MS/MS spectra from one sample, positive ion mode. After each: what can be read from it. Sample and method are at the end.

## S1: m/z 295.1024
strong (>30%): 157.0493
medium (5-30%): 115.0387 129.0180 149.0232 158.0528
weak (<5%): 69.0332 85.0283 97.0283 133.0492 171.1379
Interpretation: Tentative composition C11H19O9+. Retention 209 s.
Peak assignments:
- 115.0387 = C5H7O3+
- 129.0180 = C5H5O4+
- 149.0232 = C8H5O3+
- 157.0493 = C7H9O4+

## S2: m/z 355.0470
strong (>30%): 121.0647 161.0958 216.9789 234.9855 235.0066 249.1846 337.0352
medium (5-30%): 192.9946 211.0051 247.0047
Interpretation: Mass differences fit H2O to 337.0352, C6H10O5 to 192.9946. Fragments with one fitting formula: 121.0647 C8H9O+. Retention 211 s.

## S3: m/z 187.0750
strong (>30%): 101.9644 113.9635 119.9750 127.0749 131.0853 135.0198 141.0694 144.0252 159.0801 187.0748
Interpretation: Tentative composition C12H11O2+. Some main peaks are unassigned, so the spectrum may be mixed. Retention 211 s.

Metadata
Organisms in the study include: Bacteria, Fungi
MS platform: Q Exactive Plus
Preparation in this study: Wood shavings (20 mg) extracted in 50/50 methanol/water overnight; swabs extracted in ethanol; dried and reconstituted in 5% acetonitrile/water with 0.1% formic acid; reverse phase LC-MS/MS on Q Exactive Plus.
Material: wood shavings extract
Extract: 50% methanol soak
Method: reverse phase LC-MS/MS, Q Exactive Plus
Data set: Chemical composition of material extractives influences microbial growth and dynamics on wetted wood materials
